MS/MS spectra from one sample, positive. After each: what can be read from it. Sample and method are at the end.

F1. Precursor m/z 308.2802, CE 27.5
++++ (> 50 %)	89.0604 101.0602 [C5H9O2+] 151.0967 [C6H15O4+ loss of C10H23N] 164.9209
+++ (20–50 %)	57.0707 [C4H9+] 71.0862 [C5H11+] 85.1018 [C6H13+] 97.0085 133.0862 149.1175 [C7H17O3+ loss of C9H21NO] 150.8161
++ (5–20 %)	51.9836 53.0166 54.9259 237.0480 238.9050 261.7134 261.9181 297.2153
Likely formula C16H34O4 ([M+NH4]+, ion C16H38NO4+). The spectrum may be mixed. RT 34.7 min.
Chance of each structure for C16H34O4 [M+NH4]+: 21% 2-[2-(2-decoxyethoxy)ethoxy]ethanol, CCCCCCCCCCOCCOCCOCCO; 16% 2-[2-(2-decan-2-yloxyethoxy)ethoxy]ethanol, CCCCCCCCC(C)OCCOCCOCCO; 3% 2-[2-[2-(3-methylnonoxy)ethoxy]ethoxy]ethanol, CCCCCCC(C)CCOCCOCCOCCO; 3% 2-[2-(2-decan-3-yloxyethoxy)ethoxy]ethanol, CCCCCCCC(CC)OCCOCCOCCO; 57% not listed

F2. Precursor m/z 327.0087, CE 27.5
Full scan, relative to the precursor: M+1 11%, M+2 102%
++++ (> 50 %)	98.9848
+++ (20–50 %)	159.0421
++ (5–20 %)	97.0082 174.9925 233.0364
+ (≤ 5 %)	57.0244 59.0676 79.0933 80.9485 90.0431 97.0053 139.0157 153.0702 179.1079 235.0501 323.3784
Best ion formula, uncertain: C9H19Cl3O4P+. RT 34.6 min.

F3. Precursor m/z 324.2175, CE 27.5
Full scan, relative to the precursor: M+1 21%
++++ (> 50 %)	149.0236 [C8H5O3+ loss of C10H25NO]
+++ (20–50 %)	97.0081 101.0602 [C5H9O2+] 191.0708 209.0809 [C11H13O4+ loss of C7H17N]
++ (5–20 %)	70.9343 87.0447 [C4H7O2+] 101.0967 [C6H13O+] 112.9748 123.0647 250.8917 291.2047
Likely formula C18H26O4 ([M+NH4]+, ion C18H30NO4+). Likely class: Benzene and substituted derivatives. This scan alone may not settle the call. RT 34.7 min.

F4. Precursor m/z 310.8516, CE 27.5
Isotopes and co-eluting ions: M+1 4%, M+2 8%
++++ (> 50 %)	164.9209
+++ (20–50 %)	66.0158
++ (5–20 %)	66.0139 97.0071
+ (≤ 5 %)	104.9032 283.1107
Reads as inorganic or metal-containing ion. This scan alone may not settle the call. RT 34.7 min.

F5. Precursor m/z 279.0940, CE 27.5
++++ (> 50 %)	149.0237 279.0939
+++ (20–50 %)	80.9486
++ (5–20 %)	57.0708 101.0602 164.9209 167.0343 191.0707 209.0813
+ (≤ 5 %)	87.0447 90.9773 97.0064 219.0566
Best ion formula, uncertain: C18H16OP+. Some main peaks are unassigned, so the spectrum may be mixed. The spectrum may be mixed. RT 34.6 min.

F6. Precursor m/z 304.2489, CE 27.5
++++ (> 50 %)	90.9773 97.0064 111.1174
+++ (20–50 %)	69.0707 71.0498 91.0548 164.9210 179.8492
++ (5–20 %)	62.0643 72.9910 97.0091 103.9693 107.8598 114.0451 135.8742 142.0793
Best ion formula, uncertain: C16H34NO4+. This scan alone may not settle the call. Some main peaks are unassigned, so the spectrum may be mixed. The spectrum may be mixed. RT 34.7 min.

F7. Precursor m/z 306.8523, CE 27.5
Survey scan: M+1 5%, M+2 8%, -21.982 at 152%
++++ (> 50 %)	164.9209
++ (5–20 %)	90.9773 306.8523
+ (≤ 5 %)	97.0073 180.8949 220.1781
Reads as inorganic or metal-containing ion. RT 34.6 min.

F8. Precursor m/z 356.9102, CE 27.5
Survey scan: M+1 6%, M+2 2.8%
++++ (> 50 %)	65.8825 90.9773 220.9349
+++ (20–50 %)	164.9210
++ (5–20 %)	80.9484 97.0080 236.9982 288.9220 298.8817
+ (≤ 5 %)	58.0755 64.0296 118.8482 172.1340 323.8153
Reads as inorganic or metal-containing ion. This scan alone may not settle the call. RT 34.7 min.

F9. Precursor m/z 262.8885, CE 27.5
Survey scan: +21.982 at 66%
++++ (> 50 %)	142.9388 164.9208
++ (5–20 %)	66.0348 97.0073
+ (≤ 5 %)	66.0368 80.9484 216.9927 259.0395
Reads as inorganic or metal-containing ion. RT 34.6 min.

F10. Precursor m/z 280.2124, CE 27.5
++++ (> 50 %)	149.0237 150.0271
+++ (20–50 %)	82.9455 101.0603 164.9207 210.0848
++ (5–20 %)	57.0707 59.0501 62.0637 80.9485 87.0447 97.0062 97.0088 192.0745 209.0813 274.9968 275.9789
Best ion formula, uncertain: C13H30NO5+. The spectrum may be mixed. RT 34.7 min.

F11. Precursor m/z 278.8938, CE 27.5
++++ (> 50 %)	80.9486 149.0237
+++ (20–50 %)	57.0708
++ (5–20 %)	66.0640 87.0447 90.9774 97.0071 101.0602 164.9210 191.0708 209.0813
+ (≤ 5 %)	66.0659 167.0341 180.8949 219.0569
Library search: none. Formula: undetermined. The spectrum may be mixed. RT 34.7 min.

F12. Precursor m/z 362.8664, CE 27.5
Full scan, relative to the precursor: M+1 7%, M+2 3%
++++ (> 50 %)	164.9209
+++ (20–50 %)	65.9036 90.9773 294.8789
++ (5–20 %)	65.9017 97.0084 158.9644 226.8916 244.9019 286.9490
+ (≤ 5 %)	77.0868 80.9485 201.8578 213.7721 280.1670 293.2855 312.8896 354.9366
Reads as inorganic or metal-containing ion. RT 34.6 min.

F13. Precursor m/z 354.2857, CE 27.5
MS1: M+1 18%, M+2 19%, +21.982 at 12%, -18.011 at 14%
++++ (> 50 %)	103.0759 [C5H11O2+]
+++ (20–50 %)	59.0500 [C3H7O+] 87.0448 [C4H7O2+] 97.0067
++ (5–20 %)	59.0364 66.0300 90.9772 101.0602 [C5H9O2+] 114.1434 143.0816 164.9210 246.7334 269.9558 295.0843
[M+NH4]+ of C17H36O6; best candidate, uncertain: CCCCOCCOCCOCOCCOCCOCCCC. This scan alone may not settle the call. RT 34.7 min.
Chance of each structure for C17H36O6 [M+NH4]+: 56% CCCCOCCOCCOCOCCOCCOCCCC; 44% not listed

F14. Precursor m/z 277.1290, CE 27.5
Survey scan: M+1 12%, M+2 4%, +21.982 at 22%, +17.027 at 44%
++++ (> 50 %)	157.0500 [C7H9O4+ loss of C5H12O3]
++ (5–20 %)	97.0072 133.0500 [C5H9O4+ loss of C7H12O3] 217.1083 [C10H17O5+ loss of C2H4O2]
+ (≤ 5 %)	60.9992 69.1034 123.1166 [C9H15+ loss of C3H6O7] 129.0185 [C5H5O4+ loss of C7H16O3] 158.0061 205.0749 220.7920 243.7579
Likely Triethyl citrate, CCOC(=O)CC(O)(CC(=O)OCC)C(=O)OCC (C12H20O7, [M+H]+). RT 34.7 min.
Chance of each structure for C12H20O7 [M+H]+: 84% Triethyl citrate, CCOC(=O)CC(O)(CC(=O)OCC)C(=O)OCC; 16% not listed

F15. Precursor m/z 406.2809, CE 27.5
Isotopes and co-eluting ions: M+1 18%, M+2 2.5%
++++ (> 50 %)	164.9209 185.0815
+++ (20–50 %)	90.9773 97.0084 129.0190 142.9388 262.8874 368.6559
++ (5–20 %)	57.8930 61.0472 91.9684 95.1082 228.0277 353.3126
Best ion formula, uncertain: C20H40NO7+. The call may need more than this one scan. Some main peaks are unassigned, so the spectrum may be mixed. RT 34.6 min.

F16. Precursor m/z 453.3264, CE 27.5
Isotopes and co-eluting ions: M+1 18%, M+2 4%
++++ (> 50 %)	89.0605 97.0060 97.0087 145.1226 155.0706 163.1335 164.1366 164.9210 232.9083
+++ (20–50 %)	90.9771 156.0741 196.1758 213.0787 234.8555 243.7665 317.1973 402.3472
Composition C22H46NO8+; not identified further. The selected precursor is its M+1 isotope peak. RT 34.7 min.

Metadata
Species: Homo sapiens
Mass spectrometer: Thermo Q Exactive Orbitrap
Study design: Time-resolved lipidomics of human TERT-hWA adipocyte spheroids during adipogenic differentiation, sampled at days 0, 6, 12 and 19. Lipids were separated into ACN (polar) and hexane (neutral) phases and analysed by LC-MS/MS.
Run details: time: day 12; strain: TERT-hWA; material: Adipocyte spheroids; method: hexane phase; reversed phase C18; positive mode; extract: hexane phase; treatment: adipogenic differentiation cocktail
Title: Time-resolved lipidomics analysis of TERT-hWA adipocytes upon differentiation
